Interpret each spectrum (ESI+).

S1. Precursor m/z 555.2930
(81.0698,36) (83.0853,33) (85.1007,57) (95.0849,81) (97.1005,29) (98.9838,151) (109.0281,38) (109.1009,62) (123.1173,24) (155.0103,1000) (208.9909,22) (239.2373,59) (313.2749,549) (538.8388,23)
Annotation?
Likely the lipid LPI 16:0 (C25H49O12P, [M+H-H2O]+). Estimated probability 0.82. RT = 14.5 min

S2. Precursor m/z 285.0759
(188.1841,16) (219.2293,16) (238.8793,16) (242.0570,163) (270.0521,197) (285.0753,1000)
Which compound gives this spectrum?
Tentatively Genkwanin, COc1cc(O)c2c(=O)cc(-c3ccc(O)cc3)oc2c1 or a related isomer (C16H12O5, [M+H]+). Estimated probability 0.52. RT = 14.3 min.
Possible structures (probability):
- Genkwanin, COc1cc(O)c2c(=O)cc(-c3ccc(O)cc3)oc2c1 as [M+H]+ 0.34
- Obtusifolin, COc1c(O)c(C)cc2c1C(=O)c1c(O)cccc1C2=O as [M+H]+ 0.08
- 2-(3-hydroxy-4-methoxyphenyl)chromenylium-5,7-diol, COc1ccc(-c2ccc3c(O)cc(O)cc3[o+]2)cc1O as [M]+ 0.08
- Acacetin, COc1ccc(-c2cc(=O)c3c(O)cc(O)cc3o2)cc1 as [M+H]+ 0.07
- other 0.43

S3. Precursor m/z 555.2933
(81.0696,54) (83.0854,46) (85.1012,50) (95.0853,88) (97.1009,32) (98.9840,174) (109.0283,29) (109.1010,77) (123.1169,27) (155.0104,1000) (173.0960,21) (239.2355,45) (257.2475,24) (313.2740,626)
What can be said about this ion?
Likely the lipid LPI 16:0 (C25H49O12P, [M+H-H2O]+). Estimated probability 0.82. RT = 14.3 min

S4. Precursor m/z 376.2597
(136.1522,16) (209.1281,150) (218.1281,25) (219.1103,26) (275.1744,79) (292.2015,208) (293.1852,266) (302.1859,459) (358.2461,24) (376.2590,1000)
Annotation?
Likely CC(C)(C)C(=O)Nc1cc(NC(=O)C(C)(C)C)cc(NC(=O)C(C)(C)C)c1 (C21H33N3O3, [M+H]+). Estimated probability 0.75. RT = 14.6 min.
Possible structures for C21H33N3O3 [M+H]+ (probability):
- CC(C)(C)C(=O)Nc1cc(NC(=O)C(C)(C)C)cc(NC(=O)C(C)(C)C)c1 0.75
- other 0.25

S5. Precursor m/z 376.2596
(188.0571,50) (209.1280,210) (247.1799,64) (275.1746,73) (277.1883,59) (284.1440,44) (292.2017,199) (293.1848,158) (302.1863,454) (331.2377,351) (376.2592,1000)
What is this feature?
Mass differences fit CH3NO to 331.2377. Likely CC(C)(C)C(=O)Nc1cc(NC(=O)C(C)(C)C)cc(NC(=O)C(C)(C)C)c1 (C21H33N3O3, [M+H]+). A better scan would help confirm this. Estimated probability 0.72. RT = 15.1 min.
Possible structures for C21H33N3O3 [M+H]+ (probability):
- CC(C)(C)C(=O)Nc1cc(NC(=O)C(C)(C)C)cc(NC(=O)C(C)(C)C)c1 0.72
- other 0.28

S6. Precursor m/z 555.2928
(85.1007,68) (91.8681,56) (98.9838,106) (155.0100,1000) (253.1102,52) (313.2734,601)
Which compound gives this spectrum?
A weak lead: LPI 16:0, C25H49O12P, [M+H-H2O]+. Estimated probability 0.62. RT = 14.6 min

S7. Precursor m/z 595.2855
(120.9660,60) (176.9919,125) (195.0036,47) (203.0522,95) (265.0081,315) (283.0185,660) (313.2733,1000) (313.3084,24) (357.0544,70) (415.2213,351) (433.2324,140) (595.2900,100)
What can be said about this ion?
Mass differences fit C6H12O6 to 415.2213. Likely the lipid LPI 16:0 (C25H49O12P, [M+Na]+). Estimated probability 0.84. RT = 14.4 min

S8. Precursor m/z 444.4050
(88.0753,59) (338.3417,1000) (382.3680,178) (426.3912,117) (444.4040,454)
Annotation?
Ion formula C26H54NO4+; adduct and structure open. RT = 14.5 min

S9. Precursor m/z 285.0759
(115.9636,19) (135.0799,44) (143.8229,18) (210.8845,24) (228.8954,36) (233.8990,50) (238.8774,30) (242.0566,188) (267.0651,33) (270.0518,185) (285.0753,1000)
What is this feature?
Mass differences fit H2O to 267.0651. Tentatively Acacetin, COc1ccc(-c2cc(=O)c3c(O)cc(O)cc3o2)cc1 or a related isomer (C16H12O5, [M+H]+). Estimated probability 0.53. RT = 15.1 min.
Possible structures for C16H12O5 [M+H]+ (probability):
- Acacetin, COc1ccc(-c2cc(=O)c3c(O)cc(O)cc3o2)cc1 0.21
- Genkwanin, COc1cc(O)c2c(=O)cc(-c3ccc(O)cc3)oc2c1 0.08
- other 0.71

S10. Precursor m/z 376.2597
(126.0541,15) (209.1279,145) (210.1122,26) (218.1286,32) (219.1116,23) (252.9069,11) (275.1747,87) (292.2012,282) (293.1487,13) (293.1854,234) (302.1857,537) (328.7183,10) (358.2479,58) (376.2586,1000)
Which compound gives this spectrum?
Mass differences fit H2O to 358.2479. Likely CC(C)(C)C(=O)Nc1cc(NC(=O)C(C)(C)C)cc(NC(=O)C(C)(C)C)c1 (C21H33N3O3, [M+H]+). Estimated probability 0.75. RT = 14.5 min.
Possible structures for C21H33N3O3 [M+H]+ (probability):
- CC(C)(C)C(=O)Nc1cc(NC(=O)C(C)(C)C)cc(NC(=O)C(C)(C)C)c1 0.75
- other 0.25

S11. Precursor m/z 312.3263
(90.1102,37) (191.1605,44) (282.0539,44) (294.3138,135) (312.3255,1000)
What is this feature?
Mass differences fit H2O to 294.3138. Ion C20H42NO+, likely [M+H]+ of C20H41NO; structure open. Estimated probability 0.78. RT = 14.5 min.
Possible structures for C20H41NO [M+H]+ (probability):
- 1-piperidin-2-ylpentadecan-3-ol, CCCCCCCCCCCCC(O)CCC1CCCCN1 0.07
- 2-amino-3-tetradecylcyclohexan-1-ol, CCCCCCCCCCCCCCC1CCCC(O)C1N 0.04
- other 0.89

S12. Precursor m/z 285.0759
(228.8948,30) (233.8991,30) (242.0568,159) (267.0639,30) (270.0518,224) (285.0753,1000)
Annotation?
Mass differences fit H2O to 267.0639. Tentatively Acacetin, COc1ccc(-c2cc(=O)c3c(O)cc(O)cc3o2)cc1 or a related isomer (C16H12O5, [M+H]+). Estimated probability 0.54. RT = 14.5 min.
Possible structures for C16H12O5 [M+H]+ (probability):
- Acacetin, COc1ccc(-c2cc(=O)c3c(O)cc(O)cc3o2)cc1 0.21
- Genkwanin, COc1cc(O)c2c(=O)cc(-c3ccc(O)cc3)oc2c1 0.08
- other 0.71

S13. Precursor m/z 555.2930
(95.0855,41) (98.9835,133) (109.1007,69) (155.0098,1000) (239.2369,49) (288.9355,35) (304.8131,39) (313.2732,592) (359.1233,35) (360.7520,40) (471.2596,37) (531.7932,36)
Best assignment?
A weak lead: LPI 16:0, C25H49O12P, [M+H-H2O]+. Estimated probability 0.62. RT = 14.5 min

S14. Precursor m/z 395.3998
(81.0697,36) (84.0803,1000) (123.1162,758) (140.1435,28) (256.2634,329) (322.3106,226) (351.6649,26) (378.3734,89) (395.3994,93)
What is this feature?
[M+H]+ of C25H50N2O; probably N-(2,2,6,6-tetramethylpiperidin-4-yl)hexadecanamide, CCCCCCCCCCCCCCCC(=O)NC1CC(C)(C)NC(C)(C)C1 or a near isomer. Estimated probability 0.70. RT = 14.5 min.
Possible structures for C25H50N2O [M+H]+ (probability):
- N-(2,2,6,6-tetramethylpiperidin-4-yl)hexadecanamide, CCCCCCCCCCCCCCCC(=O)NC1CC(C)(C)NC(C)(C)C1 0.70
- other 0.30

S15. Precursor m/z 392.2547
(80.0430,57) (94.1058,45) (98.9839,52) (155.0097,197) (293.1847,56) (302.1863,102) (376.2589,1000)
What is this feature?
Tentative formulas, best first: C21H34N3O4+ 0.32. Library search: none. RT = 14.9 min

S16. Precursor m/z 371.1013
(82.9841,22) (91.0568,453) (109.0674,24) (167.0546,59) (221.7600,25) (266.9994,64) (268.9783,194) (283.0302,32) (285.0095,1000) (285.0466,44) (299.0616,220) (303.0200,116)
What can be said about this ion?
Likely siloxane background ion. Estimated probability 0.95. RT = 15.1 min

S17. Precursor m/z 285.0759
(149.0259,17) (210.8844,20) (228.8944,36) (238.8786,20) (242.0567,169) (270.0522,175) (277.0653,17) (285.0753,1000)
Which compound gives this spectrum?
Tentatively Acacetin, COc1ccc(-c2cc(=O)c3c(O)cc(O)cc3o2)cc1 or a related isomer (C16H12O5, [M+H]+). Estimated probability 0.53. RT = 14.4 min.
Possible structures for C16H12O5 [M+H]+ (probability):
- Acacetin, COc1ccc(-c2cc(=O)c3c(O)cc(O)cc3o2)cc1 0.21
- Genkwanin, COc1cc(O)c2c(=O)cc(-c3ccc(O)cc3)oc2c1 0.08
- other 0.71

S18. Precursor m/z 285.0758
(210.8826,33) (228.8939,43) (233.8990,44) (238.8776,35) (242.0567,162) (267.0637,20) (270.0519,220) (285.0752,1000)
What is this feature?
Tentatively Acacetin, COc1ccc(-c2cc(=O)c3c(O)cc(O)cc3o2)cc1 or a related isomer (C16H12O5, [M+H]+). Estimated probability 0.54. RT = 14.8 min.
Possible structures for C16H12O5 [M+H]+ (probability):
- Acacetin, COc1ccc(-c2cc(=O)c3c(O)cc(O)cc3o2)cc1 0.21
- Genkwanin, COc1cc(O)c2c(=O)cc(-c3ccc(O)cc3)oc2c1 0.08
- other 0.71

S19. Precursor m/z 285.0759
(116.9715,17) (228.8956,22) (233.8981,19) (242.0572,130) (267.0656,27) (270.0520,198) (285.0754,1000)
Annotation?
Tentatively Acacetin, COc1ccc(-c2cc(=O)c3c(O)cc(O)cc3o2)cc1 or a related isomer (C16H12O5, [M+H]+). Estimated probability 0.54. RT = 14.5 min.
Possible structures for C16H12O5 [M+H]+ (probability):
- Acacetin, COc1ccc(-c2cc(=O)c3c(O)cc(O)cc3o2)cc1 0.21
- Genkwanin, COc1cc(O)c2c(=O)cc(-c3ccc(O)cc3)oc2c1 0.08
- other 0.71

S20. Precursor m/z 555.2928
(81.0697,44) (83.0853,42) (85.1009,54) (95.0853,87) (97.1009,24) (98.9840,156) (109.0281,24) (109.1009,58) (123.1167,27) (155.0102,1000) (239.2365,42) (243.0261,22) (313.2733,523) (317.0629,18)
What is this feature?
Likely the lipid LPI 16:0 (C25H49O12P, [M+H-H2O]+). Estimated probability 0.82. RT = 14.3 min

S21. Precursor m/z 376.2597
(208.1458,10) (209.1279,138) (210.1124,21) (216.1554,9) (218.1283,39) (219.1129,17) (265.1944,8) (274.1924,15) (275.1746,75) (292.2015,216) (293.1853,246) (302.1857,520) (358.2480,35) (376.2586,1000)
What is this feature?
Likely CC(C)(C)C(=O)Nc1cc(NC(=O)C(C)(C)C)cc(NC(=O)C(C)(C)C)c1 (C21H33N3O3, [M+H]+). Estimated probability 0.75. RT = 14.4 min.
Possible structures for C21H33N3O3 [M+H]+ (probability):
- CC(C)(C)C(=O)Nc1cc(NC(=O)C(C)(C)C)cc(NC(=O)C(C)(C)C)c1 0.75
- other 0.25

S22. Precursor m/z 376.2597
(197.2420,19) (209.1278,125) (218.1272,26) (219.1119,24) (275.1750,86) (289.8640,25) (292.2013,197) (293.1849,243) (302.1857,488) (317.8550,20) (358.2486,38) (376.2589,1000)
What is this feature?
Likely CC(C)(C)C(=O)Nc1cc(NC(=O)C(C)(C)C)cc(NC(=O)C(C)(C)C)c1 (C21H33N3O3, [M+H]+). Estimated probability 0.75. RT = 14.7 min.
Possible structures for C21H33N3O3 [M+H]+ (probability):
- CC(C)(C)C(=O)Nc1cc(NC(=O)C(C)(C)C)cc(NC(=O)C(C)(C)C)c1 0.75
- other 0.25

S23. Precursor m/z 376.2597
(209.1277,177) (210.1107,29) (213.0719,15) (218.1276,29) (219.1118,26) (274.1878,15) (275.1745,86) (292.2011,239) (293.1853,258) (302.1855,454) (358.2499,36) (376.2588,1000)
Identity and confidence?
Likely CC(C)(C)C(=O)Nc1cc(NC(=O)C(C)(C)C)cc(NC(=O)C(C)(C)C)c1 (C21H33N3O3, [M+H]+). Estimated probability 0.75. RT = 14.6 min.
Possible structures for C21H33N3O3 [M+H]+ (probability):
- CC(C)(C)C(=O)Nc1cc(NC(=O)C(C)(C)C)cc(NC(=O)C(C)(C)C)c1 0.75
- other 0.25

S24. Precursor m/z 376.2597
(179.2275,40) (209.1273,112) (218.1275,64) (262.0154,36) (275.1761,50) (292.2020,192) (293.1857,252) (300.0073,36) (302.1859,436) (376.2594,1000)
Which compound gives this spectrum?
Likely CC(C)(C)C(=O)Nc1cc(NC(=O)C(C)(C)C)cc(NC(=O)C(C)(C)C)c1 (C21H33N3O3, [M+H]+). Estimated probability 0.74. RT = 15.1 min.
Possible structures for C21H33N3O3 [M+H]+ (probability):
- CC(C)(C)C(=O)Nc1cc(NC(=O)C(C)(C)C)cc(NC(=O)C(C)(C)C)c1 0.74
- other 0.26

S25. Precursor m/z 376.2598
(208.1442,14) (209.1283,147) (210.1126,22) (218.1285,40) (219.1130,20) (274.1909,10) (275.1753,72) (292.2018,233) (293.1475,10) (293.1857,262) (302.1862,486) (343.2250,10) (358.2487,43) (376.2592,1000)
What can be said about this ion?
Likely CC(C)(C)C(=O)Nc1cc(NC(=O)C(C)(C)C)cc(NC(=O)C(C)(C)C)c1 (C21H33N3O3, [M+H]+). Estimated probability 0.75. RT = 14.4 min.
Possible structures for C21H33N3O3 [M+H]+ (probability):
- CC(C)(C)C(=O)Nc1cc(NC(=O)C(C)(C)C)cc(NC(=O)C(C)(C)C)c1 0.75
- other 0.25

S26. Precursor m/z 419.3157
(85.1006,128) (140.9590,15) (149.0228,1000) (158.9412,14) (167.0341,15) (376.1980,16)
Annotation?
Ion C26H43O4+, likely [M+H]+ of C26H42O4; structure open. Likely class: Benzene and substituted derivatives. Estimated probability 0.72. RT = 14.7 min.
Possible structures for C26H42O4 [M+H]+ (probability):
- Diisononyl phthalate, CC(C)CCCCCCOC(=O)c1ccccc1C(=O)OCCCCCCC(C)C 0.30
- Dinonyl phthalate, CCCCCCCCCOC(=O)c1ccccc1C(=O)OCCCCCCCCC 0.05
- Octyl decyl phthalate, CCCCCCCCCCOC(=O)c1ccccc1C(=O)OCCCCCCCC 0.03
- other 0.62

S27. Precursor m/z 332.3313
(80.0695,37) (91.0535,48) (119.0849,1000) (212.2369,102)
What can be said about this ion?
[M]+ of C23H42N; probably dodecyl-[(4-ethylphenyl)methyl]-dimethylazanium, CCCCCCCCCCCC[N+](C)(C)Cc1ccc(CC)cc1 or a near isomer. Likely class: Benzene and substituted derivatives. Estimated probability 0.72. RT = 14.5 min.
Possible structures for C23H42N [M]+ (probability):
- dodecyl-[(4-ethylphenyl)methyl]-dimethylazanium, CCCCCCCCCCCC[N+](C)(C)Cc1ccc(CC)cc1 0.72
- other 0.28

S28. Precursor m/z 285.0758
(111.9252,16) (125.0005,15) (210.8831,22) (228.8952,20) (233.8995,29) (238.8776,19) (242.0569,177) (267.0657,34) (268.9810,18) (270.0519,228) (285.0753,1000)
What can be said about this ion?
Ion C16H13O5+, likely [M+H]+ of C16H12O5; structure open. A better scan would help confirm this. Estimated probability 0.92. RT = 14.8 min

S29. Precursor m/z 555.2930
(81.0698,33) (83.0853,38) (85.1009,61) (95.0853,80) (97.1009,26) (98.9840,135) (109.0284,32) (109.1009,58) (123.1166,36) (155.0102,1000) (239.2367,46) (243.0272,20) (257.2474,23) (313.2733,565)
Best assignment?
Likely the lipid LPI 16:0 (C25H49O12P, [M+H-H2O]+). Estimated probability 0.82. RT = 14.4 min

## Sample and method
Species: Sorghum bicolor
Mass spectrometer: Orbitrap Fusion
This injection: method: HSS T3 reversed-phase LC, positive ESI, Orbitrap Fusion; material: root; strain: accession PI29
Title: Sorghum Root Metabolomics
